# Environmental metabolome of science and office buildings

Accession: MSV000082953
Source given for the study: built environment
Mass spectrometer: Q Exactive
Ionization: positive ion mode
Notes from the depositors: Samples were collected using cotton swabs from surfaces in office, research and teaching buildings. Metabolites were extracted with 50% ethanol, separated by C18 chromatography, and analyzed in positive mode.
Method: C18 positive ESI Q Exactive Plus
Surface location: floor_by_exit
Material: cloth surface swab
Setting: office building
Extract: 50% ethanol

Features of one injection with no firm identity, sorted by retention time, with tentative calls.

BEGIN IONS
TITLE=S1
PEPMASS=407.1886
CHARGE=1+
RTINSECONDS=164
85.029 13 C4H5O2+
97.028 9
125.096 8
167.070 18 C9H11O3+
181.049 10
189.111 7
209.117 11 C12H17O3+
245.138 9
349.183 243 C14H30NaO8+
350.186 22
407.189 999 C16H32NaO10+ (precursor)
END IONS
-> Ion formula probably C16H32NaO10+.

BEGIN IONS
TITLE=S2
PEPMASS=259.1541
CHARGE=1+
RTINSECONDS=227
55.054 90 C4H7+
57.034 132 C3H5O+
67.054 102 C5H7+
69.070 177 C5H9+
79.054 71 C6H7+
81.070 200 C6H9+
83.085 55 C6H11+
93.070 177 C7H9+
95.085 178 C7H11+
97.065 100 C6H9O+
97.101 201 C7H13+
99.044 61 C5H7O2+
107.085 121 C8H11+
111.116 65 C8H15+
119.085 52 C9H11+
121.101 392 C9H13+
125.096 103 C8H13O+
131.086 67 C10H11+
139.112 558 C9H15O+
149.096 82 C10H13O+
159.116 62 C12H15+
185.116 56
203.128 573 C10H19O4+
204.130 55
215.127 247 C11H19O4+
225.148 95
241.139 89
259.152 999 C13H23O5+ (precursor)
END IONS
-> Ion formula probably C13H23O5+.
Candidates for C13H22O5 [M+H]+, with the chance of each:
0.21 10-(oxiran-2-ylmethoxy)-10-oxodecanoic acid, O=C(O)CCCCCCCCC(=O)OCC1CO1
0.79 other

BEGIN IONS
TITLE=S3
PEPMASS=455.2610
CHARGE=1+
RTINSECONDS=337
55.055 49 C4H7+
59.049 45 C3H7O+
67.054 43 C5H7+
69.070 43 C5H9+
81.033 48 C5H5O+
81.070 88 C6H9+
83.085 62 C6H11+
93.070 70 C7H9+
95.049 52 C6H7O+
95.085 76 C7H11+
97.065 45 C6H9O+
97.101 116 C7H13+
99.044 78 C5H7O2+
107.085 93 C8H11+
109.065 50 C7H9O+
109.101 73 C8H13+
111.080 44 C7H11O+
121.101 50 C9H13+
125.096 127 C8H13O+
127.111 54 C8H15O+
147.117 50 C11H15+
149.096 48 C10H13O+
189.112 72 C9H17O4+
193.123 68
211.131 66
227.127 146 C12H19O4+
239.125 132 C11H20NaO4+
455.261 999 C22H40NaO8+ (precursor)
END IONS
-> Tentatively Undecanedioic acid, O=C(O)CCCCCCCCCC(=O)O (C11H20O4, [2M+Na]+). This ion alone may not settle the call.

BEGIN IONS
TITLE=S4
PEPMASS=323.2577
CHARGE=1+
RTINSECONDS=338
57.070 216 C4H9+
67.054 277 C5H7+
69.070 196 C5H9+
71.086 493 C5H11+
81.070 380 C6H9+
83.086 167 C6H11+
85.101 245 C6H13+
89.060 666
93.070 319 C7H9+
95.085 304 C7H11+
97.101 188 C7H13+
99.080 364 C6H11O+
107.085 341 C8H11+
109.101 286 C8H13+
113.096 341 C7H13O+
121.101 246 C9H13+
125.096 211 C8H13O+
133.086 304
135.117 277 C10H15+
151.112 300 C10H15O+
161.132 168 C12H17+
165.127 254 C11H17O+
195.123 711
259.206 190 C18H27O+
277.216 999 C18H29O2+
306.316 202
307.248 239
323.253 217
END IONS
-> Ion C20H35O3+, likely [M+H]+ of C20H34O3; structure open.

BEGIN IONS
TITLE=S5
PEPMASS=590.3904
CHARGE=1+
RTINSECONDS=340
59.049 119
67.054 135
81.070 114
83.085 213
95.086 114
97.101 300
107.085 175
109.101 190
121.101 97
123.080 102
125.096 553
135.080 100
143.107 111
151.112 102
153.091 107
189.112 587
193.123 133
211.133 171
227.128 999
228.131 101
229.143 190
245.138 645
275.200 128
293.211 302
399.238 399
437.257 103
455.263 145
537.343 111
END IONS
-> Low-mass fragments fit 153.091 C9H13O2+, 151.112 C10H15O+, 143.107 C8H15O2+, 135.080 C9H11O+, 125.096 C8H13O+, 123.080 C8H11O+, 121.101 C9H13+, 109.101 C8H13+, 107.085 C8H11+, 97.101 C7H13+, 95.086 C7H11+, 83.085 C6H11+, 81.070 C6H9+, 67.054 C5H7+, 59.049 C3H7O+. Tentative formulas, best first: C30H56NO10+, score 0.45.

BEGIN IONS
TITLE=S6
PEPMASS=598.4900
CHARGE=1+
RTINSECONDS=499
57.070 999 C4H9+
59.049 556 C3H7O+
69.070 81 C5H9+
71.086 928 C5H11+
81.070 85 C6H9+
83.086 67 C6H11+
85.101 695 C6H13+
87.044 79 C4H7O2+
89.060 870
95.086 85 C7H11+
97.101 99 C7H13+
99.117 116 C7H15+
107.085 51 C8H11+
109.101 59 C8H13+
111.117 73 C8H15+
113.132 58 C8H17+
117.091 201 C6H13O2+
130.087 52
133.086 625
169.195 52 C12H25+
177.112 157
227.236 166 C15H31O+
239.149 137 C10H23O6+
283.263 77 C18H35O2+
284.266 110
285.279 179 C18H37O2+
297.189 61
371.227 71 C16H35O9+
END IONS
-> Tentatively CCCCCCCCCCCCCCCOCCOCCOCCOCCOCCOCCOCCOCCO or a related isomer (C31H64O9, [M+NH4]+).
Candidates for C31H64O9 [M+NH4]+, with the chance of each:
0.61 CCCCCCCCCCCCCCCOCCOCCOCCOCCOCCOCCOCCOCCO
0.39 other

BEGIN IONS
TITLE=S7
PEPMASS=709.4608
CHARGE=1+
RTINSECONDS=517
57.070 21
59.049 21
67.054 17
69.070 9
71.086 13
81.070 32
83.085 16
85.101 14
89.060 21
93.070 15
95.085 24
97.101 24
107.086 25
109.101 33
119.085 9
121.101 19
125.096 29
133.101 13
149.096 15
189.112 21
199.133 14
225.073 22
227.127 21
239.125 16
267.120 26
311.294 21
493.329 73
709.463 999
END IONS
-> Low-mass fragments fit 149.096 C10H13O+, 133.101 C10H13+, 125.096 C8H13O+, 121.101 C9H13+, 119.085 C9H11+, 109.101 C8H13+, 107.086 C8H11+, 97.101 C7H13+, 95.085 C7H11+, 93.070 C7H9+, 89.060 C4H9O2+, 85.101 C6H13+, 83.085 C6H11+, 81.070 C6H9+, 71.086 C5H11+, 69.070 C5H9+, 67.054 C5H7+, 59.049 C3H7O+, 57.070 C4H9+.

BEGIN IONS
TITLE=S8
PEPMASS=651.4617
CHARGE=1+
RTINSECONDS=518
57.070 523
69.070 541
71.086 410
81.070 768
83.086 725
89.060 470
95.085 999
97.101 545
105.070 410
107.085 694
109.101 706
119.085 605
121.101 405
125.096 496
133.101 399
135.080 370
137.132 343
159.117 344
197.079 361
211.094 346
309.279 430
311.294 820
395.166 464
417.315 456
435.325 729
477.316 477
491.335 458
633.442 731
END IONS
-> Tentative formulas, best first: C41H63O6+, score 0.54. Assuming C41H63O6+: peaks explained: 491.335 C29H47O6+, 435.325 C30H43O2+, 417.315 C30H41O+, 311.294 C20H39O2+, 309.279 C20H37O2+, 159.117 C12H15+, 137.132 C10H17+, 135.080 C9H11O+, 133.101 C10H13+, 125.096 C8H13O+, 121.101 C9H13+, 119.085 C9H11+, 109.101 C8H13+, 107.085 C8H11+, 105.070 C8H9+, 97.101 C7H13+, 95.085 C7H11+, 83.086 C6H11+, 81.070 C6H9+, 71.086 C5H11+, 69.070 C5H9+, 57.070 C4H9+.

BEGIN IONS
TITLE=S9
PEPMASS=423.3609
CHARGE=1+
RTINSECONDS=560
57.070 267 C4H9+
59.049 322 C3H7O+
69.070 124 C5H9+
69.987 332
81.070 236 C6H9+
83.085 82 C6H11+
89.059 413
95.085 497 C7H11+
107.085 230 C8H11+
109.101 416 C8H13+
121.101 321 C9H13+
123.117 125 C9H15+
133.086 94
133.101 174 C10H13+
135.117 205 C10H15+
149.132 84 C11H17+
159.116 102 C12H15+
161.132 202 C12H17+
175.148 197 C13H19+
180.990 409
187.147 99 C14H19+
189.164 75 C14H21+
201.163 77 C15H21+
217.195 103 C16H25+
219.174 120 C15H23O+
327.268 206 C23H35O+
405.355 83
423.361 999 C30H47O+ (precursor)
END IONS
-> Ion formula probably C30H47O+. A better scan would help confirm this.
